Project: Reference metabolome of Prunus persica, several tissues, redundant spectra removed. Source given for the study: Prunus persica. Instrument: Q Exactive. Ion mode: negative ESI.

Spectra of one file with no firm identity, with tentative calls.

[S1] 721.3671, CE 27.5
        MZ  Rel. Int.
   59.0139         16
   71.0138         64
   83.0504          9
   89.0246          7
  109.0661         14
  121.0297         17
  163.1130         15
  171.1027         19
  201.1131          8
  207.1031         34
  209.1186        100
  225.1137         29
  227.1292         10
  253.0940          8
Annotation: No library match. Candidate ion formulas, none certain: C34H57O16- (97% of fragment height). Low-mass fragments fit 171.1027 C9H15O3-, 163.1130 C11H15O-, 109.0661 C7H9O-, 89.0246 C3H5O3-, 83.0504 C5H7O-, 71.0138 C3H3O2-, 59.0139 C2H3O2-.

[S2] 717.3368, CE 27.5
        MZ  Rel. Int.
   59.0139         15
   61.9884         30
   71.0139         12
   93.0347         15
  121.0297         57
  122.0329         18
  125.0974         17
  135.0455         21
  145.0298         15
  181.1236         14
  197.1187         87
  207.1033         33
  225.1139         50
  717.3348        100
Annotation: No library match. No confident formula. Low-mass fragments fit 125.0974 C8H13O-, 93.0347 C6H5O-, 71.0139 C3H3O2-, 59.0139 C2H3O2-. Possible markers: 93.0347 (phenolate).

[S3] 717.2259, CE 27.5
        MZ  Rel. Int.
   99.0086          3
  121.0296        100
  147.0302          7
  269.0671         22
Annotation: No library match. Candidate ion formulas, none certain: C31H41O19- (100% of fragment height). Top candidate: [M-H]- of C31H42O19. If C31H41O19-: fragments: 269.0671 C12H13O7-, 147.0302 C5H7O5-, 121.0296 C7H5O2-.
